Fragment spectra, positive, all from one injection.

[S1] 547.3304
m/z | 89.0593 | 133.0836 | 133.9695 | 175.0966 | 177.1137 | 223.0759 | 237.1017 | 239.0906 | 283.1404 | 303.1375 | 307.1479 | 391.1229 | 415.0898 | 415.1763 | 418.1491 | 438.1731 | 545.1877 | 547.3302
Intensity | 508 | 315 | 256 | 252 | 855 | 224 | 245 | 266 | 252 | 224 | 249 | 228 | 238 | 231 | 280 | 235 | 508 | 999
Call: Tentative composition C24H51O13+. This scan alone may not settle the call. Some main peaks are unassigned, so the spectrum may be mixed. Retention 3.0 min.

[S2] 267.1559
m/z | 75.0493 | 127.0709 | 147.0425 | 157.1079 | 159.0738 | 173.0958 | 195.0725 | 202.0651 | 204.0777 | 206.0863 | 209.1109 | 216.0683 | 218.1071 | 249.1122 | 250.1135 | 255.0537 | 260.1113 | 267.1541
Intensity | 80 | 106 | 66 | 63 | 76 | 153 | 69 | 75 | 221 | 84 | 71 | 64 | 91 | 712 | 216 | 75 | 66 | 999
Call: Tentative composition C13H24NaO4+. Another ion of the same compound would help confirm this. Retention 3.0 min.

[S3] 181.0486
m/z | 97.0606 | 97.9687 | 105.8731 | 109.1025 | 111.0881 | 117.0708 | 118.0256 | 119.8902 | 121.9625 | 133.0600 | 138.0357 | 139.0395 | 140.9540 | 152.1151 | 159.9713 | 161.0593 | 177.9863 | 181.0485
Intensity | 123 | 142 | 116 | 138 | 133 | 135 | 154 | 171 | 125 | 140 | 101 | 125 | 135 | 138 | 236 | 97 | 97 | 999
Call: Tentative composition C9H9O4+. This scan alone may not settle the call. Retention 3.0 min.

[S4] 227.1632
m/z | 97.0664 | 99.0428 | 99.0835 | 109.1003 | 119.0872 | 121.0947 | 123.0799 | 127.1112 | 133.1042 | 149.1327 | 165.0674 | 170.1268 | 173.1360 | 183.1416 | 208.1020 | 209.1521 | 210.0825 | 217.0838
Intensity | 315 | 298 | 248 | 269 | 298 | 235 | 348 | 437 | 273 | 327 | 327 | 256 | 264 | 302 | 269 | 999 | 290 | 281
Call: Ion formula C13H23O3+; adduct and structure open. Some main peaks are unassigned, so the spectrum may be mixed. Retention 3.0 min.

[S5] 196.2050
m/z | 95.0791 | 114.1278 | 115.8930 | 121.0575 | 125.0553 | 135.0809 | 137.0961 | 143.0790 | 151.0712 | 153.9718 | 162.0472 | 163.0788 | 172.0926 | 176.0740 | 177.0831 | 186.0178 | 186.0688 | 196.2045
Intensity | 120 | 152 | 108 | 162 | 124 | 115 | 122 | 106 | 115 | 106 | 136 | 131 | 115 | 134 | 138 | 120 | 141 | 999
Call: Tentative composition C13H26N+. This scan alone may not settle the call. Some main peaks are unassigned, so the spectrum may be mixed. Retention 3.0 min.

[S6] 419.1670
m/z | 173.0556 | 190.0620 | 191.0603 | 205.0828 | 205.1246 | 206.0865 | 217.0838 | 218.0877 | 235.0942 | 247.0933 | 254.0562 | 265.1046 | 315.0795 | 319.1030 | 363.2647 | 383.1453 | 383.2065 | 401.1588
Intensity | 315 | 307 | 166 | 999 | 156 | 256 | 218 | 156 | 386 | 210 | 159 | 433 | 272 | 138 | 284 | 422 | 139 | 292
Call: Ion formula C22H27O8+; adduct and structure open. This scan alone may not settle the call. Some main peaks are unassigned, so the spectrum may be mixed. Retention 3.0 min.

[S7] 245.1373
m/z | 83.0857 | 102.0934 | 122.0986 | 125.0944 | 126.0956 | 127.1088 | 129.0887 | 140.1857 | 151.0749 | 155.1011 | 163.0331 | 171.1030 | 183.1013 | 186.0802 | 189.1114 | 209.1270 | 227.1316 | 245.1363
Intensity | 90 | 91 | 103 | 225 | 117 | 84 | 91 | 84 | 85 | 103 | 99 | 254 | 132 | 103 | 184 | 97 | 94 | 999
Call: Tentative composition C12H21O5+. Retention 3.0 min.

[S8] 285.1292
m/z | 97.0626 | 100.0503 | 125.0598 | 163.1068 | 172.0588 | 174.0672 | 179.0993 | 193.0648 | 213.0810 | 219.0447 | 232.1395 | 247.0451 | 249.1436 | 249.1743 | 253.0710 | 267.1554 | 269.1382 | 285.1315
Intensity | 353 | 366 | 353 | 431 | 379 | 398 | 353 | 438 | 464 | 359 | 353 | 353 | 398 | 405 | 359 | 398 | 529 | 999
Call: Tentative composition C12H22NaO6+. Another ion of the same compound would help confirm this. Some main peaks are unassigned, so the spectrum may be mixed. Retention 3.1 min.

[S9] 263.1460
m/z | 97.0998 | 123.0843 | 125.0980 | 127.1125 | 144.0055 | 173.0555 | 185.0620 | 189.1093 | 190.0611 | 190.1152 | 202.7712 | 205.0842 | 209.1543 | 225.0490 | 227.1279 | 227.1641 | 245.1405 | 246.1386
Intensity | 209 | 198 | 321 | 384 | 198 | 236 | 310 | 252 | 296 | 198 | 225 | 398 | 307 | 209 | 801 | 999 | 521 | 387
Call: Tentative composition C12H23O6+. This scan alone may not settle the call. Some main peaks are unassigned, so the spectrum may be mixed. Retention 3.1 min.

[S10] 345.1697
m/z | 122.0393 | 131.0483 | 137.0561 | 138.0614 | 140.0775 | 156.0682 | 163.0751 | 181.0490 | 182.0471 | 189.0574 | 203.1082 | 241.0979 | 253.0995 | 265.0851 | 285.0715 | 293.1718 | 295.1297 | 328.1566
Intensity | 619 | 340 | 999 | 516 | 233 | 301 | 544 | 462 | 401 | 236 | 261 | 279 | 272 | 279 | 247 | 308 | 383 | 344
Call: Tentative composition C20H25O5+. Some main peaks are unassigned, so the spectrum may be mixed. Retention 3.1 min.

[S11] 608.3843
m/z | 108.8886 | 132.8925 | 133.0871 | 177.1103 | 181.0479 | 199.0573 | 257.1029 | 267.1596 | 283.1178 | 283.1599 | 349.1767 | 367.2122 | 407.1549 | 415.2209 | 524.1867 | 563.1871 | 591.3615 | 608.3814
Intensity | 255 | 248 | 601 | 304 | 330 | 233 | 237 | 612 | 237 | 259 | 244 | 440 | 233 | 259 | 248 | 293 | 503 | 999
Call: Ion formula C26H58NO14+; adduct and structure open. This scan alone may not settle the call. Retention 3.1 min.

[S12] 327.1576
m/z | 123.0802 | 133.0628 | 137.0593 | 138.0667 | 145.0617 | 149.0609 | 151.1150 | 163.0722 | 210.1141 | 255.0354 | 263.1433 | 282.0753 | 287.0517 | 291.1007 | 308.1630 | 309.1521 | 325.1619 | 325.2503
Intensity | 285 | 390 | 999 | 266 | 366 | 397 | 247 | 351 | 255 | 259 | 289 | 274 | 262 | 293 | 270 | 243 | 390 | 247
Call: Losses from the precursor: CH2O2 + H2O to 263.1433. Retention 3.1 min.

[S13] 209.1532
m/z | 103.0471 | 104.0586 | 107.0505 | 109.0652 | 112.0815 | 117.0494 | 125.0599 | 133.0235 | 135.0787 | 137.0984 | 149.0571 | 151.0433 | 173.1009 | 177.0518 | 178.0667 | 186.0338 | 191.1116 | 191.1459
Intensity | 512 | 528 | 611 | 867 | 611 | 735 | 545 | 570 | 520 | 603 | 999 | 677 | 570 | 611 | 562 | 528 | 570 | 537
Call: Ion formula C13H21O2+; adduct and structure open. Some main peaks are unassigned, so the spectrum may be mixed. Retention 3.1 min.

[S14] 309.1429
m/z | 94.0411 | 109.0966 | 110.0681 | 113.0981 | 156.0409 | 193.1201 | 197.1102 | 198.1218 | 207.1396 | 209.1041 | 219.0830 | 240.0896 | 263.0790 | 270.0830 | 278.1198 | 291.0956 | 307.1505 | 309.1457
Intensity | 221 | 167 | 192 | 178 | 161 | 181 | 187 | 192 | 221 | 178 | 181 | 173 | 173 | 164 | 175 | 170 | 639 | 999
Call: Tentative composition C15H21N2O5+. This scan alone may not settle the call. Retention 3.1 min.

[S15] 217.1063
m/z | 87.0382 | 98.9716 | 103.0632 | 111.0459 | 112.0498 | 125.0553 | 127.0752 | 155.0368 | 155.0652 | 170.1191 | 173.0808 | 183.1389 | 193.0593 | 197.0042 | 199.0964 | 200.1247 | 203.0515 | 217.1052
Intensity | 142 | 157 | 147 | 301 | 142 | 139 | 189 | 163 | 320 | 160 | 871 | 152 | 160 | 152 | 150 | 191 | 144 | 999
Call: Tentative composition C10H17O5+. Some main peaks are unassigned, so the spectrum may be mixed. Retention 3.2 min.

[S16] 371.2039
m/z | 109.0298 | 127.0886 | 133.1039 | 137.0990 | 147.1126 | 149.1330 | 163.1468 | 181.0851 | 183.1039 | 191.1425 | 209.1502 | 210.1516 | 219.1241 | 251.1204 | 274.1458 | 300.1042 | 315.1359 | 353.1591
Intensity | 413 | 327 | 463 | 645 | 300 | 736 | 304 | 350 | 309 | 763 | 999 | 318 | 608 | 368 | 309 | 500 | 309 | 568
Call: Ion formula C19H31O7+; adduct and structure open. This scan alone may not settle the call. Some main peaks are unassigned, so the spectrum may be mixed. Retention 3.2 min.

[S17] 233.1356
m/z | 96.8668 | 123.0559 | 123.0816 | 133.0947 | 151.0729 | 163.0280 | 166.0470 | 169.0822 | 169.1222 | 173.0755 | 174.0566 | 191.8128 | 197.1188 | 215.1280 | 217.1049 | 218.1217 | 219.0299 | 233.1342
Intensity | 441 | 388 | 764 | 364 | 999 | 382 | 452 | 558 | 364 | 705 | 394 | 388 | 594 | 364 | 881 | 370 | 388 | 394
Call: No confident match or formula. Retention 3.2 min.

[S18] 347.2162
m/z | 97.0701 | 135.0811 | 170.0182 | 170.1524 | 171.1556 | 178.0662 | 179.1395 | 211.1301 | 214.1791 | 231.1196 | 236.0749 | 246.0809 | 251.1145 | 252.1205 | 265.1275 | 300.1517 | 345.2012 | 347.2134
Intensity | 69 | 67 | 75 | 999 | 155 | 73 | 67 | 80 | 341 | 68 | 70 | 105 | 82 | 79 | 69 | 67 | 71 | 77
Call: Likely formula C16H30N2O6 ([M+H]+, ion C16H31N2O6+). Likely class: Carboxylic acids and derivatives. Retention 3.2 min.
Chance of each structure for C16H30N2O6 [M+H]+: CCCCCCCC(=O)NCCN(CCOCC(=O)O)CC(=O)O 0.45 | CCCCCCCC(=O)NCC[N+](CCO)(CC(=O)[O-])CC(=O)O 0.15 | CCCCCCCC(=O)NCCN(CC(=O)O)C(C)OCC(=O)O 0.03 | something else 0.37
Annotated peaks: 135.0811 C9H11O+ | 170.1524 C10H20NO+ | 179.1395 C7H19N2O3+ | 214.1791 C12H24NO2+ | 252.1205 C13H18NO4+ loss of C3H13NO2 | 347.2134 precursor

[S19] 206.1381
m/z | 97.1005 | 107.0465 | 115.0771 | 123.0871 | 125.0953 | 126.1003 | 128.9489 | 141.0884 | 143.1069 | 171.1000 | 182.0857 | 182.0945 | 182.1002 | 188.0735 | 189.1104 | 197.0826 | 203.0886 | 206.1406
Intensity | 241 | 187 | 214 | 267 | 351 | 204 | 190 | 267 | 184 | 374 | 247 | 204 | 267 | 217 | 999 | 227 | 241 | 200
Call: Ion formula C9H20NO4+; adduct and structure open. Some main peaks are unassigned, so the spectrum may be mixed. Retention 3.2 min.

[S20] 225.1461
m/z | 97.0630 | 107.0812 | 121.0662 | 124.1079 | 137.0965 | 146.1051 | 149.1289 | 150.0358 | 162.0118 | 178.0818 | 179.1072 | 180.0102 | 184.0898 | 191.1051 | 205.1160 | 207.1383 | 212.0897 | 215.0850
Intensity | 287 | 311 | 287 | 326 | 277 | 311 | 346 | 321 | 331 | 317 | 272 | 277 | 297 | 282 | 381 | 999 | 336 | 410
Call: Tentative composition C13H21O3+. This scan alone may not settle the call. Some main peaks are unassigned, so the spectrum may be mixed. Retention 3.3 min.

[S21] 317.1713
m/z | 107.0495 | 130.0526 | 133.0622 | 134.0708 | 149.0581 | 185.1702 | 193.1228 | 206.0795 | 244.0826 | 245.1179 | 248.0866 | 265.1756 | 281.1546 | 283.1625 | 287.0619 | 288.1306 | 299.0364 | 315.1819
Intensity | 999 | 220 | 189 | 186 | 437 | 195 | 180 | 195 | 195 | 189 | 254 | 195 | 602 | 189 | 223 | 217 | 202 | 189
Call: Tentative composition C19H25O4+. This scan alone may not settle the call. Some main peaks are unassigned, so the spectrum may be mixed. Retention 3.3 min.

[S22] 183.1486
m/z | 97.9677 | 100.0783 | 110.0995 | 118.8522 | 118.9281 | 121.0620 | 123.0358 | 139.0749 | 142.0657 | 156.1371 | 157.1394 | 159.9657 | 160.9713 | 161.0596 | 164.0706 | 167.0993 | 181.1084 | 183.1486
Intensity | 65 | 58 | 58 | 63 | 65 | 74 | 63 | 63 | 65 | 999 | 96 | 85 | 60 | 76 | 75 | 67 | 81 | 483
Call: Tentative composition C10H19N2O+. Retention 3.3 min.
Annotated peaks: 156.1371 C9H18NO+ loss of HCN | 183.1486 precursor

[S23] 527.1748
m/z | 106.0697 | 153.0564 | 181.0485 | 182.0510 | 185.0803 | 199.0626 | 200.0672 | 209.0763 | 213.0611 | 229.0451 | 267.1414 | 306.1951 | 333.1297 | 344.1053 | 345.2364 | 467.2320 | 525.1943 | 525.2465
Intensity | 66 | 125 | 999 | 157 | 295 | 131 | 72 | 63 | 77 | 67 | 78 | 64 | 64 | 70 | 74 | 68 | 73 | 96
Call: Tentative composition C24H31O13+. Retention 3.3 min.
Annotated peaks: 181.0485 C9H9O4+ | 185.0803 C9H13O4+ | 213.0611 C6H13O8+ | 267.1414 C11H23O7+

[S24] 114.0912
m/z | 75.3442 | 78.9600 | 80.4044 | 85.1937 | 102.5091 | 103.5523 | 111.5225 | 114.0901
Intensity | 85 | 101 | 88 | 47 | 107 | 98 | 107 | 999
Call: Ion formula C6H12NO+; adduct and structure open. This scan alone may not settle the call. Retention 3.3 min.

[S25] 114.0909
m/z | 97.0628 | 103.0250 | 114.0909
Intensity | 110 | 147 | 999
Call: Ion formula C6H12NO+; adduct and structure open. This scan alone may not settle the call. Retention 3.4 min.

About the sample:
Sample origin: Homo sapiens
Instrument: maXis
Study design: Forensic study of skin chemistry from swabs of volunteers' hands (fingers and palm) and of their personal objects such as phones, keys and wallets. Samples come from many healthy volunteers, analysed by LC-MS/MS.
Material: skin swab, middle finger
Method: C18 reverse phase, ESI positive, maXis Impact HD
Clinical group: healthy
Extract: ethanol-water (1:1)
Project: Forensic study, swabs of hands and objects, 80 volunteers.
